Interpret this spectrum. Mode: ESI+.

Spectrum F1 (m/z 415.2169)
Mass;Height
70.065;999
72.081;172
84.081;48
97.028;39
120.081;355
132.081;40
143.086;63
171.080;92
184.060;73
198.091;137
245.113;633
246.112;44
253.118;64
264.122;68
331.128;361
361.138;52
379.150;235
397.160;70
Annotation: Low-mass fragments fit 143.086 C11H11+, 120.081 C8H10N+, 72.081 C4H10N+, 70.065 C4H8N+. Commonly read as 120.081 (phenylalanine immonium), 70.065 (proline immonium), though other structures fit. tR 1.6 min.

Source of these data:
Source: Mus musculus
Acquired on: Q Exactive
Sample metadata: material: cecum; extract: 70% methanol
Title: BAAT knockout mouse metabolome
Keywords: Mouse, bile acid, BAAT
Accession: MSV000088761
